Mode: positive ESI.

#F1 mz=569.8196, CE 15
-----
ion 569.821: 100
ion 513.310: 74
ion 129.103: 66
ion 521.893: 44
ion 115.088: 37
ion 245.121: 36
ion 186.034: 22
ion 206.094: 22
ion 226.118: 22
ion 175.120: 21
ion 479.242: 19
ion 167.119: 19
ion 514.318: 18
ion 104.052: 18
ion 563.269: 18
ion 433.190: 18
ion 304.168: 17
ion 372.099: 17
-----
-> Fragments with one fitting formula: 167.119 C9H15N2O+, 129.103 C6H13N2O+. Formula: undetermined. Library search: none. The spectrum may be mixed. tR 8.7 min.

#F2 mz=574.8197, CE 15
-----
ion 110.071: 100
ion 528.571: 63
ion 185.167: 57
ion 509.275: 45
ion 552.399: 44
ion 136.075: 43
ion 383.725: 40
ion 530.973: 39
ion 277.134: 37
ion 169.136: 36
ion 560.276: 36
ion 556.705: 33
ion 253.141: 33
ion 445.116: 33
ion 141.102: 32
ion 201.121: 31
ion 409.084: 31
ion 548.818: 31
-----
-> Fragments with one fitting formula: 141.102 C7H13N2O+, 110.071 C5H8N3+. Commonly read as 110.071 (histidine immonium), though other structures fit. Formula: undetermined. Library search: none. The spectrum may be mixed. tR 9.2 min.

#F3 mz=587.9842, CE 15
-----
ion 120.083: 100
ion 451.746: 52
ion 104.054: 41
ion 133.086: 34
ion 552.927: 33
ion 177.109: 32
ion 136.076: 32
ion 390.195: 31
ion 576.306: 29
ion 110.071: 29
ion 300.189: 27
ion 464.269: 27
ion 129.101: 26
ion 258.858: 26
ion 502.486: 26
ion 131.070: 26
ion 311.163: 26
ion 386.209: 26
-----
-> Fragments with one fitting formula: 136.076 C8H10NO+, 133.086 C6H13O3+, 131.070 C6H11O3+, 110.071 C5H8N3+. Commonly read as 136.076 (tyrosine immonium), 133.086 (polyethylene glycol unit), 110.071 (histidine immonium), though other structures fit. Formula: undetermined. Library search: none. The spectrum may be mixed. tR 9.3 min.

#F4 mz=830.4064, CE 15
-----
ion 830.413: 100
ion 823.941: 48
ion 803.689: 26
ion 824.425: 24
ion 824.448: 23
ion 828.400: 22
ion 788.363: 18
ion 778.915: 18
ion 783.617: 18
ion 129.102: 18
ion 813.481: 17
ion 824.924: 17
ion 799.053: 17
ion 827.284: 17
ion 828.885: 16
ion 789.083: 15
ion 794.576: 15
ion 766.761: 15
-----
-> Precursor loses C3H6 to 788.363. Fragments with one fitting formula: 129.102 C6H13N2O+. Formula: undetermined. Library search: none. The spectrum may be mixed. tR 9.5 min.

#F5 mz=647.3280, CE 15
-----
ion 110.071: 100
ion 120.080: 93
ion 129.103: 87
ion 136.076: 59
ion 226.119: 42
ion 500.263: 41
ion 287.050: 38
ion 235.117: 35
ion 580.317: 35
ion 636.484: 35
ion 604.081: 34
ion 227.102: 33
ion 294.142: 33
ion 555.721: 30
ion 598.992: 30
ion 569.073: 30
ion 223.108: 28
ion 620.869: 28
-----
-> Fragments with one fitting formula: 136.076 C8H10NO+, 110.071 C5H8N3+. Commonly read as 136.076 (tyrosine immonium), 110.071 (histidine immonium), though other structures fit. Formula: undetermined. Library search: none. The spectrum may be mixed. tR 9.6 min.

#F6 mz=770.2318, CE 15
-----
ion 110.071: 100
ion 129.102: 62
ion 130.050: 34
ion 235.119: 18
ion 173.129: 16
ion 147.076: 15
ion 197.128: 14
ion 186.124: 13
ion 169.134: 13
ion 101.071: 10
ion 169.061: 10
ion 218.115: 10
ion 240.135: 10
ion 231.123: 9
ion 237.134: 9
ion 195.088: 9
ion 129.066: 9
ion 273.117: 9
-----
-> Fragments with one fitting formula: 169.134 C9H17N2O+, 147.076 C5H11N2O3+, 130.050 C5H8NO3+, 129.102 C6H13N2O+, 110.071 C5H8N3+. Commonly read as 110.071 (histidine immonium), though other structures fit. Formula: undetermined. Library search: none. The spectrum may be mixed. tR 9.7 min.

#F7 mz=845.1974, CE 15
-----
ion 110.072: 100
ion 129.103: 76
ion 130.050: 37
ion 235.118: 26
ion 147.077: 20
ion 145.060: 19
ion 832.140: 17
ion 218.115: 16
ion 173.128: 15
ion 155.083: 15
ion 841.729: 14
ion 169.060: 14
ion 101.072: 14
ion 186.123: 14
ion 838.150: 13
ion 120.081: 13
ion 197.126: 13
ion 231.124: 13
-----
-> Fragments with one fitting formula: 169.060 C7H9N2O3+, 145.060 C5H9N2O3+, 130.050 C5H8NO3+, 129.103 C6H13N2O+, 120.081 C8H10N+. Formula: undetermined. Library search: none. The spectrum may be mixed. tR 9.7 min.

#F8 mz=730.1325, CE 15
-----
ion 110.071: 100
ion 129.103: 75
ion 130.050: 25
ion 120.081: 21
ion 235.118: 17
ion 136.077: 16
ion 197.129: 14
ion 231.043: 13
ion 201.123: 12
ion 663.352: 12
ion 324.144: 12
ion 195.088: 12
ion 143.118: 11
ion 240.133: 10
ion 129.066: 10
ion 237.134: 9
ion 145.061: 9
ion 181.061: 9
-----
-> Fragments with one fitting formula: 136.077 C8H10NO+, 130.050 C5H8NO3+, 129.103 C6H13N2O+, 120.081 C8H10N+, 110.071 C5H8N3+. Commonly read as 136.077 (tyrosine immonium), 120.081 (phenylalanine immonium), 110.071 (histidine immonium), though other structures fit. Formula: undetermined. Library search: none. The spectrum may be mixed. tR 9.8 min.

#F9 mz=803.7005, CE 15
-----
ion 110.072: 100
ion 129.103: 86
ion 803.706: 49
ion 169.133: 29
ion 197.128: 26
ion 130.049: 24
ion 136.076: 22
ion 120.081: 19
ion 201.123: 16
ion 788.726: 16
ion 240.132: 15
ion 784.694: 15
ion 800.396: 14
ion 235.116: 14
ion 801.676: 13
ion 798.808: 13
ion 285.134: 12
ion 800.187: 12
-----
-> Fragments with one fitting formula: 136.076 C8H10NO+, 130.049 C5H8NO3+, 129.103 C6H13N2O+, 120.081 C8H10N+. Commonly read as 136.076 (tyrosine immonium), 120.081 (phenylalanine immonium), though other structures fit. Formula: undetermined. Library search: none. The spectrum may be mixed. tR 9.9 min.

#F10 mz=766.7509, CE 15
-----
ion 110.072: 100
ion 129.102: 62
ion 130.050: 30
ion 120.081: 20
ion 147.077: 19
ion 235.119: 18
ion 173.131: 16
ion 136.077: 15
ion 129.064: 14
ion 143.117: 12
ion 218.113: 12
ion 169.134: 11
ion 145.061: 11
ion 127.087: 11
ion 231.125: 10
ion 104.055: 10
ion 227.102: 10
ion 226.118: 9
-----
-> Fragments with one fitting formula: 169.134 C9H17N2O+, 147.077 C5H11N2O3+, 136.077 C8H10NO+, 130.050 C5H8NO3+, 120.081 C8H10N+. Commonly read as 136.077 (tyrosine immonium), 120.081 (phenylalanine immonium), though other structures fit. Formula: undetermined. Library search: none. The spectrum may be mixed. tR 9.9 min.

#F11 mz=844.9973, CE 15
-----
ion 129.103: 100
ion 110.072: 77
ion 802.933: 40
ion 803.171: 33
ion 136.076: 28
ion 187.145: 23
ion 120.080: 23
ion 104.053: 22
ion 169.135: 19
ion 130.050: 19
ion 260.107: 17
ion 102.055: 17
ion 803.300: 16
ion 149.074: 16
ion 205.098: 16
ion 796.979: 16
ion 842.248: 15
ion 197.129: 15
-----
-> Fragments with one fitting formula: 169.135 C9H17N2O+, 136.076 C8H10NO+, 130.050 C5H8NO3+, 129.103 C6H13N2O+, 120.080 C8H10N+. Commonly read as 136.076 (tyrosine immonium), 120.080 (phenylalanine immonium), though other structures fit. Formula: undetermined. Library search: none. The spectrum may be mixed. tR 9.9 min.

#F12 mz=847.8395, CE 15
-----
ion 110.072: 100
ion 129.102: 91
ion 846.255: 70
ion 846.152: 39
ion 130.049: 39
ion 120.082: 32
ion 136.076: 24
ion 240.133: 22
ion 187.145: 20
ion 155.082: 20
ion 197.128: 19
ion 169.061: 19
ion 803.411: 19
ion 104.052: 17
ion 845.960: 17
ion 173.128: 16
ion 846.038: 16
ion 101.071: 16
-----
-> Fragments with one fitting formula: 169.061 C7H9N2O3+, 136.076 C8H10NO+, 130.049 C5H8NO3+, 129.102 C6H13N2O+, 101.071 C4H9N2O+. Commonly read as 136.076 (tyrosine immonium), though other structures fit. Formula: undetermined. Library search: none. The spectrum may be mixed. tR 10.0 min.

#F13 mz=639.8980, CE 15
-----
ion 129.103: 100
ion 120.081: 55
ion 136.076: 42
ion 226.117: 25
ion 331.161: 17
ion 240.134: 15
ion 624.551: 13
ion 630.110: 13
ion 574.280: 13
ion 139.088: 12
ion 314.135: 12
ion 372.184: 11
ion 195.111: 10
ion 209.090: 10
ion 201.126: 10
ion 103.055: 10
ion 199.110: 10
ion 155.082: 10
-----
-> Fragments with one fitting formula: 155.082 C7H11N2O2+, 136.076 C8H10NO+, 129.103 C6H13N2O+, 120.081 C8H10N+, 103.055 C8H7+. Commonly read as 136.076 (tyrosine immonium), 120.081 (phenylalanine immonium), though other structures fit. Formula: undetermined. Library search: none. The spectrum may be mixed. tR 10.1 min.

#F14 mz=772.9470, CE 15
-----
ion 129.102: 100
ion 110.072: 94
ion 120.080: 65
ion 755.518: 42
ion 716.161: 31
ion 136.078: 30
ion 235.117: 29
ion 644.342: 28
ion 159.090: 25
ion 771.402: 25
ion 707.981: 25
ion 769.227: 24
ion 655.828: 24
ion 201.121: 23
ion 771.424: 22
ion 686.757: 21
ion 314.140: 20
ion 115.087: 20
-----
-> Fragments with one fitting formula: 129.102 C6H13N2O+, 120.080 C8H10N+, 115.087 C5H11N2O+. Commonly read as 120.080 (phenylalanine immonium), though other structures fit. Formula: undetermined. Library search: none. The spectrum may be mixed. tR 10.2 min.

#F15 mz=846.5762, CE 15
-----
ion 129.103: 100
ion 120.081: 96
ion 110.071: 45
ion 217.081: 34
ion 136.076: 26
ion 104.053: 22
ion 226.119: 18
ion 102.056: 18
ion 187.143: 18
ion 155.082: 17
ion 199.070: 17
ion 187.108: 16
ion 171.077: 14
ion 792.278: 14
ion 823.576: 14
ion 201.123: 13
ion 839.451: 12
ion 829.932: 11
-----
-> Fragments with one fitting formula: 136.076 C8H10NO+, 129.103 C6H13N2O+, 120.081 C8H10N+, 110.071 C5H8N3+, 102.056 C4H8NO2+. Commonly read as 136.076 (tyrosine immonium), 120.081 (phenylalanine immonium), 110.071 (histidine immonium), though other structures fit. Formula: undetermined. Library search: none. The spectrum may be mixed. tR 10.3 min.

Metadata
Acquired on: Waters SYNAPT G2-S
